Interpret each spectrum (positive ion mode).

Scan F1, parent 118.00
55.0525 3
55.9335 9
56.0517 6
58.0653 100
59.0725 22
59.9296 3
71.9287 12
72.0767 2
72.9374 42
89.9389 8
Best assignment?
Likely inorganic or metal-containing ion. RT 346 s.

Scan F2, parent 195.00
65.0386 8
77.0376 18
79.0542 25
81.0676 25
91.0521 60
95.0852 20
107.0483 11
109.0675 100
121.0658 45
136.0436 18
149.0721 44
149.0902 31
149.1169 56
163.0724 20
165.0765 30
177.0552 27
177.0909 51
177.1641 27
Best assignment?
No confident formula. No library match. RT 347 s.

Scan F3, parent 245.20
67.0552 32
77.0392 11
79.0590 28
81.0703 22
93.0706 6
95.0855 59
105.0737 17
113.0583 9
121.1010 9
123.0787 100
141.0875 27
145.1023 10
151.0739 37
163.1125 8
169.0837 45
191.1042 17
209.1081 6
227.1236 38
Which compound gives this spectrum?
Likely inorganic or metal-containing ion. A better scan would help confirm this. RT 347 s.

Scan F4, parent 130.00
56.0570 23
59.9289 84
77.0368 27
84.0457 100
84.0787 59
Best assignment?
Likely inorganic or metal-containing ion. A better scan would help confirm this. RT 346 s.

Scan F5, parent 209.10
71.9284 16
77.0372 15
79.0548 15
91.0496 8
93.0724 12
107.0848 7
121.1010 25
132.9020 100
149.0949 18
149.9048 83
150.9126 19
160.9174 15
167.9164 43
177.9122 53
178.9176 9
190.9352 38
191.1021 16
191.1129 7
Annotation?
Likely inorganic or metal-containing ion. RT 347 s.

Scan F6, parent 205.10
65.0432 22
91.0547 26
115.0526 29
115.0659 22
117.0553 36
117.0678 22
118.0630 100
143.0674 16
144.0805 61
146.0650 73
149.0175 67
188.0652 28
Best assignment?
Likely inorganic or metal-containing ion. A better scan would help confirm this. RT 346 s.

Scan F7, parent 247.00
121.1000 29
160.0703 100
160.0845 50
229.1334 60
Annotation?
Likely inorganic or metal-containing ion. A better scan would help confirm this. RT 347 s.

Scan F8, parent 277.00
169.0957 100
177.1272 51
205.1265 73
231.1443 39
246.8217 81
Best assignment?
Likely inorganic or metal-containing ion. A better scan would help confirm this. RT 346 s.

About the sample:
Organism: Mus musculus
Acquired on: ABI Sciex 5600 TripleTOF
This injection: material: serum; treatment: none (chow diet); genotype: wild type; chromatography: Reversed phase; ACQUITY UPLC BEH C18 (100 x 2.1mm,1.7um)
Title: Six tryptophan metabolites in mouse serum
